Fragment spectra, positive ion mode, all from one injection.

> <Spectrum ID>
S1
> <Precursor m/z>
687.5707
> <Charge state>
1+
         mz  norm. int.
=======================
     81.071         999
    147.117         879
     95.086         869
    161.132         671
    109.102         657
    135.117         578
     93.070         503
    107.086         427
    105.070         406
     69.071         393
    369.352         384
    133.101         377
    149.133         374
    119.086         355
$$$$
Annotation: Low-mass fragments fit 149.133 C11H17+, 119.086 C9H11+, 109.102 C8H13+, 107.086 C8H11+, 105.070 C8H9+, 95.086 C7H11+, 93.070 C7H9+, 81.071 C6H9+, 69.071 C5H9+. No formula scored well. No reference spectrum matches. Retention 1263 s.

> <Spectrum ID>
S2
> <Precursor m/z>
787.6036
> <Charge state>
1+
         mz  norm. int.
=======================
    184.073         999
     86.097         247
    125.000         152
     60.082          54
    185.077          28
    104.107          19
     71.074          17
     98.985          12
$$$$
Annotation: Low-mass fragments fit 86.097 C5H12N+, 60.082 C3H10N+. No formula scored well. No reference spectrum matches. Retention 1264 s.

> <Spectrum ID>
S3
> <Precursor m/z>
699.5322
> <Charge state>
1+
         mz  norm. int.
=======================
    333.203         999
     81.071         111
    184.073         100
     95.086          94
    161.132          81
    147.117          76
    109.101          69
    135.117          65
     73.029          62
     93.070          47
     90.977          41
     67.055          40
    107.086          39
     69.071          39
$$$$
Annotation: Low-mass fragments fit 109.101 C8H13+, 95.086 C7H11+, 81.071 C6H9+, 73.029 C3H5O2+. No formula scored well. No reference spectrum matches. Retention 1272 s.

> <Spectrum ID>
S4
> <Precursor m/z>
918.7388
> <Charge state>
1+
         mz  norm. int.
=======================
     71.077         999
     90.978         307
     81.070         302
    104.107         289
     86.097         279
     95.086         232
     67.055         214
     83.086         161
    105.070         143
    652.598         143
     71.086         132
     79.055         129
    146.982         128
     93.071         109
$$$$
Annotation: Low-mass fragments fit 105.070 C8H9+, 104.107 C5H14NO+, 95.086 C7H11+, 93.071 C7H9+, 86.097 C5H12N+, 83.086 C6H11+, 81.070 C6H9+, 79.055 C6H7+, 71.086 C5H11+, 67.055 C5H7+. Often a marker: 104.107 (choline), 86.097 (leucine or isoleucine immonium); isomers are possible. No formula scored well. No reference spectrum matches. Retention 1273 s.

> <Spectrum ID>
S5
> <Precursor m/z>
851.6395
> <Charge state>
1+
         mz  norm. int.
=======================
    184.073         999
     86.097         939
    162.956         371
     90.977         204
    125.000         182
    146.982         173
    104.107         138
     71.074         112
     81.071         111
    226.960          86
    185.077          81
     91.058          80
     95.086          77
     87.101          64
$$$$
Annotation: Low-mass fragments fit 104.107 C5H14NO+, 95.086 C7H11+, 86.097 C5H12N+, 81.071 C6H9+. No formula scored well. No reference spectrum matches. Retention 1276 s.

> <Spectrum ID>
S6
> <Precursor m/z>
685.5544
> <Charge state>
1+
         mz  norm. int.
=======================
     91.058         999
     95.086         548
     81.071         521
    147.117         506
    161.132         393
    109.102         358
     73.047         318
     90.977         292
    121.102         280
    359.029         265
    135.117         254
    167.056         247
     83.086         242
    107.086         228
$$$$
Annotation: Low-mass fragments fit 109.102 C8H13+, 107.086 C8H11+, 95.086 C7H11+, 83.086 C6H11+, 81.071 C6H9+. No formula scored well. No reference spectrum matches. Retention 1288 s.

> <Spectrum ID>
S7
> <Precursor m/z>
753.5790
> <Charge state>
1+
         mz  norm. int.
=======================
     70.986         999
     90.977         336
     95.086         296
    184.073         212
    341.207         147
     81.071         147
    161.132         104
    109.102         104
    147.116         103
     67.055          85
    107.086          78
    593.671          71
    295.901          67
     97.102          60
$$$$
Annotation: Low-mass fragments fit 109.102 C8H13+, 107.086 C8H11+, 97.102 C7H13+, 95.086 C7H11+, 81.071 C6H9+, 67.055 C5H7+. No formula scored well. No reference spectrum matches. Retention 1308 s.

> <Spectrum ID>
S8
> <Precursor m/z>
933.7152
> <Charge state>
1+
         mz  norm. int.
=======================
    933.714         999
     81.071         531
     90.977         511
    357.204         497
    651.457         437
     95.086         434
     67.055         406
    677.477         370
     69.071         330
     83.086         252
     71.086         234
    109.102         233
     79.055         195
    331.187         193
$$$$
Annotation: Low-mass fragments fit 109.102 C8H13+, 95.086 C7H11+, 83.086 C6H11+, 81.071 C6H9+, 79.055 C6H7+, 71.086 C5H11+, 69.071 C5H9+, 67.055 C5H7+. No formula scored well. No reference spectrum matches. Retention 1311 s.

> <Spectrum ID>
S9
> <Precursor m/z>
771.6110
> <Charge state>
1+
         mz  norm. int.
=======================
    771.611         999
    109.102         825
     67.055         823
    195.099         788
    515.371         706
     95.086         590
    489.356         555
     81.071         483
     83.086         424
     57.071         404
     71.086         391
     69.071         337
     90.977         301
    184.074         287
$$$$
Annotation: Low-mass fragments fit 109.102 C8H13+, 95.086 C7H11+, 83.086 C6H11+, 81.071 C6H9+, 71.086 C5H11+, 69.071 C5H9+, 67.055 C5H7+. No formula scored well. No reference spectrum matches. Retention 1314 s.

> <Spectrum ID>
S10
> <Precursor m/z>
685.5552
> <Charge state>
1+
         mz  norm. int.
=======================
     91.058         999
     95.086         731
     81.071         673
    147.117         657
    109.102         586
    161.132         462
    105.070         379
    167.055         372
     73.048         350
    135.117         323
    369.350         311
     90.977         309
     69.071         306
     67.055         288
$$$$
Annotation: Low-mass fragments fit 109.102 C8H13+, 105.070 C8H9+, 95.086 C7H11+, 81.071 C6H9+, 69.071 C5H9+, 67.055 C5H7+. No formula scored well. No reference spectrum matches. Retention 1315 s.

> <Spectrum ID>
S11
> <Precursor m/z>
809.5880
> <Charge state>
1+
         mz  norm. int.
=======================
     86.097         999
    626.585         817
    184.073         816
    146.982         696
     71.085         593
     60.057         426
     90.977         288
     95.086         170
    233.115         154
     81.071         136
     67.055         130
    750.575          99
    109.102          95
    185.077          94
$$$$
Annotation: Low-mass fragments fit 109.102 C8H13+, 95.086 C7H11+, 86.097 C5H12N+, 81.071 C6H9+, 71.085 C5H11+, 67.055 C5H7+. No formula scored well. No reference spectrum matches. Retention 1319 s.

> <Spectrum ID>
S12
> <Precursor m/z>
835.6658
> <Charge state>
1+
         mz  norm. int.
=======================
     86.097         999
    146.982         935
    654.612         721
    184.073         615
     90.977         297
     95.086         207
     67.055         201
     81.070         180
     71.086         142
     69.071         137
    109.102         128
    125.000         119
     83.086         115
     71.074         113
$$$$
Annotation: Best ion formula, uncertain: C47H93N2NaO6P+. Estimated probability 0.65. Retention 1320 s.
Peak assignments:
  67.055 C5H7+
  69.071 C5H9+
  71.086 C5H11+
  81.070 C6H9+
  83.086 C6H11+
  86.097 C5H12N+
  95.086 C7H11+
  109.102 C8H13+

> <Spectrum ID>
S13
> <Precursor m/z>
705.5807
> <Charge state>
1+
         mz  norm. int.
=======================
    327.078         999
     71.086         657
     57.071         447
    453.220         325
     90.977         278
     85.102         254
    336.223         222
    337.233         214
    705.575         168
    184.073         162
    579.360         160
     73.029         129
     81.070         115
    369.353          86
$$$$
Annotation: Low-mass fragments fit 85.102 C6H13+, 81.070 C6H9+, 73.029 C3H5O2+, 71.086 C5H11+. No formula scored well. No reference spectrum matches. Retention 1322 s.

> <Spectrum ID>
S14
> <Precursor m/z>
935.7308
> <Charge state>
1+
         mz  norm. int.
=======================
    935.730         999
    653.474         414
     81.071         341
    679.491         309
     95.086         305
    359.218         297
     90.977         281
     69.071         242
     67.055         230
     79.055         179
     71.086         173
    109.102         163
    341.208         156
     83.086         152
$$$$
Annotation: Low-mass fragments fit 109.102 C8H13+, 95.086 C7H11+, 83.086 C6H11+, 81.071 C6H9+, 79.055 C6H7+, 71.086 C5H11+, 69.071 C5H9+, 67.055 C5H7+. No formula scored well. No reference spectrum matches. Retention 1324 s.

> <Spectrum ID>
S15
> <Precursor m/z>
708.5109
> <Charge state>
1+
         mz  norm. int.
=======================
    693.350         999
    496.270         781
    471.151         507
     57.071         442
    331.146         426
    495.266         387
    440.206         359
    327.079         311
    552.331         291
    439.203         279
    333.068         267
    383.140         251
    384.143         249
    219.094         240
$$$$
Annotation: No formula scored well. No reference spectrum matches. Retention 1328 s.

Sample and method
Species named by the depositors: Homo sapiens
Instrument: Q Exactive Plus
Project: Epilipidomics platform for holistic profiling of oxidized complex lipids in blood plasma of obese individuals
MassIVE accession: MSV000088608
